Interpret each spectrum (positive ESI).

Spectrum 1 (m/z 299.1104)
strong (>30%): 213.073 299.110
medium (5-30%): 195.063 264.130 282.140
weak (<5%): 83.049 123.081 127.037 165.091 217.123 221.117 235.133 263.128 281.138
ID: Ion formula probably C12H20NaO7+. (p = 0.79). Retention 296 s.
Annotated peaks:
83.049 C5H7O+
123.081 C8H11O+
127.037 C4H8NaO3+
165.091 C10H13O2+
195.063 C8H12NaO4+
213.073 C8H14NaO5+
299.110 C12H20NaO7+ precursor

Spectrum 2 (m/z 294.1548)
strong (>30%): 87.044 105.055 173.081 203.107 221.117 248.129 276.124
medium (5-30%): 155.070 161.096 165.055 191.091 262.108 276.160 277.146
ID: Tentatively 3R-[3R-(3R-Hydroxybutyryloxy)-butyryloxy)buteric acid, CC(O)CC(=O)OC(C)CC(=O)OC(C)CC(=O)O (C12H20O7, [M+NH4]+). This scan alone may not settle the call. (p = 0.63). Retention 298 s.
Ranked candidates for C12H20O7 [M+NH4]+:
3R-[3R-(3R-Hydroxybutyryloxy)-butyryloxy)buteric acid, CC(O)CC(=O)OC(C)CC(=O)OC(C)CC(=O)O, p=0.63
other, p=0.37
Annotated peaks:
87.044 C4H7O2+
105.055 C4H9O3+
155.070 C8H11O3+
161.096 C11H13O+
165.055 C9H9O3+
173.081 C8H13O4+
191.091 C8H15O5+

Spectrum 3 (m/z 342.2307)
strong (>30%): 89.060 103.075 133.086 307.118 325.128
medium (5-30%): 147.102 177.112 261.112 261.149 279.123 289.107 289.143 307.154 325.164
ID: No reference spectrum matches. No confident formula. Low-mass fragments fit 133.086 C6H13O3+, 103.075 C5H11O2+, 89.060 C4H9O2+. Often a marker: 133.086 (polyethylene glycol unit), 89.060 (polyethylene glycol unit); isomers are possible. Retention 304 s.

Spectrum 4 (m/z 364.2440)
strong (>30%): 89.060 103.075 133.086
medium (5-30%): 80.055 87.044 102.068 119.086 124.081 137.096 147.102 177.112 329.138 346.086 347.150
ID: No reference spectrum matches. Ranked ion formulas (unconfirmed): C16H34N3O6+ 0.27. Low-mass fragments fit 147.102 C7H15O3+, 137.096 C9H13O+, 133.086 C6H13O3+, 119.086 C9H11+, 103.075 C5H11O2+, 89.060 C4H9O2+, 87.044 C4H7O2+. Often a marker: 133.086 (polyethylene glycol unit), 89.060 (polyethylene glycol unit); isomers are possible. Retention 310 s.

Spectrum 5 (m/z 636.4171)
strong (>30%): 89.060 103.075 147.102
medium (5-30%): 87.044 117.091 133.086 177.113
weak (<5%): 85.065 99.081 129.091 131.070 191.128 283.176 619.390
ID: Ion C28H62NO14+, likely [M+NH4]+ of C28H58O14; structure open. Class: Organooxygen compounds. (p = 0.87). Retention 319 s.
Ranked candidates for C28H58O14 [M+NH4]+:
COCCOCCOCCOCCOCCOCCOCCOCCOCCOCCOCCOCCOCCOC, p=0.49
other, p=0.51
Annotated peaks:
87.044 C4H7O2+
89.060 C4H9O2+
103.075 C5H11O2+
117.091 C6H13O2+
133.086 C6H13O3+
147.102 C7H15O3+
177.113 C8H17O4+

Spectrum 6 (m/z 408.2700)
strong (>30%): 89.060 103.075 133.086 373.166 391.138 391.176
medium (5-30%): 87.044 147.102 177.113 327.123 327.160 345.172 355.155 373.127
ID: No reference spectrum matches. No confident formula. Low-mass fragments fit 147.102 C7H15O3+, 133.086 C6H13O3+, 103.075 C5H11O2+, 89.060 C4H9O2+, 87.044 C4H7O2+. Often a marker: 133.086 (polyethylene glycol unit), 89.060 (polyethylene glycol unit); isomers are possible. Retention 324 s.

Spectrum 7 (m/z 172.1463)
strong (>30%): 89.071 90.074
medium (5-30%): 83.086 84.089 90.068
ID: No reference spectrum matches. No confident formula. Low-mass fragments fit 89.071 C3H9N2O+, 83.086 C6H11+. Retention 329 s.

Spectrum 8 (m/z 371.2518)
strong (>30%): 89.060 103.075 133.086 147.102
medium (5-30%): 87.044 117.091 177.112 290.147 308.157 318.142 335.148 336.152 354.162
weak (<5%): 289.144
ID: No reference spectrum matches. No confident formula. Low-mass fragments fit 147.102 C7H15O3+, 133.086 C6H13O3+, 117.091 C6H13O2+, 103.075 C5H11O2+, 89.060 C4H9O2+, 87.044 C4H7O2+. Often a marker: 133.086 (polyethylene glycol unit), 89.060 (polyethylene glycol unit); isomers are possible. Retention 331 s.

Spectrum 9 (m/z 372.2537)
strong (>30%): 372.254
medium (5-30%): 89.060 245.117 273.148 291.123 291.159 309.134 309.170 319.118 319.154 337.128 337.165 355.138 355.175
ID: Ion formula probably C23H34NO3+. This ion alone may not settle the call. Retention 332 s.

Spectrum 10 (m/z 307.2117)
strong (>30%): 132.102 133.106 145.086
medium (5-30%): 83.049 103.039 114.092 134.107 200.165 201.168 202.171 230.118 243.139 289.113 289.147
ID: Ion formula probably C15H31O6+. The call may need more than this one scan. Retention 336 s.

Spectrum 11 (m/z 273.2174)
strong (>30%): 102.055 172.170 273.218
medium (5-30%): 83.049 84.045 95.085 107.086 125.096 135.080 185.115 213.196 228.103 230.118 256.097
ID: Ion C14H29N2O3+, likely [M+H]+ of C14H28N2O3; structure open. Class: Carboxylic acids and derivatives. This scan alone may not settle the call. (p = 0.88). Retention 341 s.
Ranked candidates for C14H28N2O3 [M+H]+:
CCCCCCCCNC(=O)CCNCCC(=O)O (in silico), p=0.14
other, p=0.86
Annotated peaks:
83.049 C5H7O+
84.045 C4H6NO+
95.085 C7H11+
102.055 C4H8NO2+
107.086 C8H11+
125.096 C8H13O+
135.080 C9H11O+
172.170 C10H22NO+
213.196 C12H25N2O+
273.218 C14H29N2O3+ precursor

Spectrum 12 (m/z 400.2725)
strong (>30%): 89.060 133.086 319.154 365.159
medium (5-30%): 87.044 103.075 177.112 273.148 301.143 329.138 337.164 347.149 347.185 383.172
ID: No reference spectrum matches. No confident formula. Low-mass fragments fit 133.086 C6H13O3+, 103.075 C5H11O2+, 89.060 C4H9O2+, 87.044 C4H7O2+. Often a marker: 133.086 (polyethylene glycol unit), 89.060 (polyethylene glycol unit); isomers are possible. Retention 345 s.

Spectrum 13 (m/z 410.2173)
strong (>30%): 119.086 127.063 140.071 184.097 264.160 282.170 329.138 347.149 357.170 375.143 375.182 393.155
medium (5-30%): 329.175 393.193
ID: Ion formula probably C21H32NO7+. (p = 0.78). Retention 347 s.
Annotated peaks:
119.086 C9H11+
140.071 C7H10NO2+
184.097 C9H14NO3+
264.160 C15H22NO3+
282.170 C15H24NO4+
329.138 C19H21O5+
329.175 C20H25O4+
347.149 C19H23O6+
357.170 C21H25O5+

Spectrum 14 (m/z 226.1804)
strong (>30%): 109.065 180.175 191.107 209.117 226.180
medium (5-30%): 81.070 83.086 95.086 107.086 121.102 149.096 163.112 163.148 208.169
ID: Ion formula probably C13H24NO2+. (p = 0.65). Retention 363 s.
Annotated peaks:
81.070 C6H9+
83.086 C6H11+
95.086 C7H11+
107.086 C8H11+
109.065 C7H9O+
121.102 C9H13+
149.096 C10H13O+
163.112 C11H15O+
163.148 C12H19+
180.175 C12H22N+
208.169 C13H22NO+
226.180 C13H24NO2+ precursor

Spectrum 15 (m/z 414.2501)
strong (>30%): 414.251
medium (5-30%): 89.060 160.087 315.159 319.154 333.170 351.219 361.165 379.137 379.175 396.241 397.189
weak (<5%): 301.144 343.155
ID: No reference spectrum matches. No confident formula. Low-mass fragments fit 160.087 C9H10N3+, 89.060 C4H9O2+. Often a marker: 89.060 (polyethylene glycol unit); isomers are possible. Retention 369 s.

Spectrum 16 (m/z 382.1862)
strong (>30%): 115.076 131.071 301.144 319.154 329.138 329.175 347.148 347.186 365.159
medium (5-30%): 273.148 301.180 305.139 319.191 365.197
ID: Ion C19H28NO7+, likely [M+NH4]+ of C19H24O7; structure open. (p = 0.93). Retention 383 s.
Annotated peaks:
115.076 C6H11O2+
131.071 C6H11O3+
273.148 C17H21O3+
301.144 C18H21O4+
305.139 C17H21O5+
319.154 C18H23O5+
329.138 C19H21O5+
347.148 C19H23O6+
365.159 C19H25O7+

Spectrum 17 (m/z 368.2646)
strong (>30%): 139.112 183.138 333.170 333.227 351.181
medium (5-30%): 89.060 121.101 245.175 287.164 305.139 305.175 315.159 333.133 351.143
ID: Ion formula probably C17H38NO7+. The call may need more than this one scan. (p = 0.66). Retention 388 s.
Ranked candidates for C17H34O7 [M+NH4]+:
CCCCCCOCCOCCOCCOCCOCC(=O)OC, p=0.45
other, p=0.55
Annotated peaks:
89.060 C4H9O2+
121.101 C9H13+
139.112 C9H15O+
183.138 C11H19O2+
333.227 C17H33O6+

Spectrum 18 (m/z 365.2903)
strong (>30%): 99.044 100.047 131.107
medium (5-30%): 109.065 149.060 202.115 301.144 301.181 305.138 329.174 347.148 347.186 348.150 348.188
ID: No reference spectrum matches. No confident formula. Low-mass fragments fit 131.107 C7H15O2+, 109.065 C7H9O+, 99.044 C5H7O2+. Retention 395 s.

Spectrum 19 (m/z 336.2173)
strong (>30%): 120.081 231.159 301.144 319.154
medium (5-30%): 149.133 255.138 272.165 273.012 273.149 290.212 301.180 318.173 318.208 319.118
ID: Ion formula probably C19H30NO4+. (p = 0.81). Retention 403 s.
Annotated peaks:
149.133 C11H17+
231.159 C12H23O4+
255.138 C17H19O2+
272.165 C17H22NO2+
273.149 C17H21O3+
290.212 C18H28NO2+
301.180 C19H25O3+

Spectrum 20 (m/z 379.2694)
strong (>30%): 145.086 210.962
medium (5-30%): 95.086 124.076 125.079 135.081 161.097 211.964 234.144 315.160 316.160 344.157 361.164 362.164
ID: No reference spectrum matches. No confident formula. Low-mass fragments fit 145.086 C7H13O3+, 135.081 C9H11O+, 124.076 C7H10NO+, 95.086 C7H11+. Retention 404 s.

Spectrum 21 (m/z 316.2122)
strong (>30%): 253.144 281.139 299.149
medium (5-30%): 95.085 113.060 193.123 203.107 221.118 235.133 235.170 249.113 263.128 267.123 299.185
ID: Ion formula probably C16H30NO5+. (p = 0.85). Retention 405 s.
Ranked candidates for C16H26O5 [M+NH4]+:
Artemether, COC1OC2OC3(C)CCC4C(C)CCC(C1C)C24OO3, p=0.30
CCOC(=O)C(CC(=O)OC)C1CC(C)OC(C2CC2)C1, p=0.06
other, p=0.64
Annotated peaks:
95.085 C7H11+
113.060 C6H9O2+
203.107 C13H15O2+
221.118 C13H17O3+
235.133 C14H19O3+
235.170 C15H23O2+
253.144 C14H21O4+
299.185 C16H27O5+

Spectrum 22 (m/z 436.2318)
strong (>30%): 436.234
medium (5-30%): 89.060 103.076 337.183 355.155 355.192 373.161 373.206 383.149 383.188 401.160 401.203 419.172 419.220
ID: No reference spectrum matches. No confident formula. Low-mass fragments fit 103.076 C5H11O2+, 89.060 C4H9O2+. Often a marker: 89.060 (polyethylene glycol unit); isomers are possible. Retention 409 s.

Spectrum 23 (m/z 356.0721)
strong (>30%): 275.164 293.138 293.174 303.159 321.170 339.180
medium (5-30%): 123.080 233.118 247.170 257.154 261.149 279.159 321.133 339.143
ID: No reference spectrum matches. No confident formula. Low-mass fragments fit 123.080 C8H11O+. Retention 412 s.

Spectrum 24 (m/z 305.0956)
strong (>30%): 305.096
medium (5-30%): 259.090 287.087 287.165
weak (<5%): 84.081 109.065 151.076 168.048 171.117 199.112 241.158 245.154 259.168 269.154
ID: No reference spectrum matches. No confident formula. Precursor loses CH2O2 to 259.090. Low-mass fragments fit 171.117 C13H15+, 151.076 C9H11O2+, 109.065 C7H9O+, 84.081 C5H10N+. Often a marker: 84.081 (lysine or pipecolate immonium); isomers are possible. Retention 419 s.

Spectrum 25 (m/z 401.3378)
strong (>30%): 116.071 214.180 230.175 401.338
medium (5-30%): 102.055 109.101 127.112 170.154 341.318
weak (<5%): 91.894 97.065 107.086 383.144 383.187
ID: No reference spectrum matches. Ranked ion formulas (unconfirmed): C22H45N2O4+ 0.69. Top candidate: [M+H]+ of C22H44N2O4. Under C22H45N2O4+: fragment formulas: 230.175 C12H24NO3+, 214.180 C12H24NO2+, 170.154 C10H20NO+, 127.112 C8H15O+, 116.071 C5H10NO2+, 109.101 C8H13+, 102.055 C4H8NO2+. Retention 423 s.

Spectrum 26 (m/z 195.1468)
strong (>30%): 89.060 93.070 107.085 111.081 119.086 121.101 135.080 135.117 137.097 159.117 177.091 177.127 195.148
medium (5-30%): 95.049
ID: Composition C9H20N2NaO+; not identified further. This ion alone may not settle the call. Much of the strong signal is not assigned to this ion. Retention 425 s.

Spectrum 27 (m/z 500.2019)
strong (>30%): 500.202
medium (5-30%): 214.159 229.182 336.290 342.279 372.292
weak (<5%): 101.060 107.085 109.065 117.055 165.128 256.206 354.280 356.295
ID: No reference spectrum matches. No confident formula. Low-mass fragments fit 165.128 C11H17O+, 117.055 C5H9O3+, 109.065 C7H9O+, 107.085 C8H11+, 101.060 C5H9O2+. Retention 426 s.

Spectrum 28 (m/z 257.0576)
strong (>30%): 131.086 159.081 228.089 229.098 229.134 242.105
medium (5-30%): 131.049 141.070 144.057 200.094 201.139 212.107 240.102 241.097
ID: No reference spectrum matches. No confident formula. Precursor loses H3PO4 to 159.081. Low-mass fragments fit 131.086 C10H11+. Retention 430 s.

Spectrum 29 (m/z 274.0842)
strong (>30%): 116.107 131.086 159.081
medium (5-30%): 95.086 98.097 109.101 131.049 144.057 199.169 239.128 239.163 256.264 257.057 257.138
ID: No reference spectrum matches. Ranked ion formulas (unconfirmed): C11H17NO5P+ 0.55; C12H17ClNO4+ 0.22. Under C11H17NO5P+: peaks explained: 257.057 C11H14O5P+, 131.086 C10H11+, 131.049 C9H7O+, 116.107 C6H14NO+, 109.101 C8H13+, 98.097 C6H12N+, 95.086 C7H11+. Precursor loses NH3 to 257.057. Retention 430 s.

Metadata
Source given for the study: Ocean Environmental Samples
Acquired on: Q Exactive
Method: Q Exactive LC-MS
Title: 220420 PlumesBlooms EnvMetabOrbi
Tags: Ocean
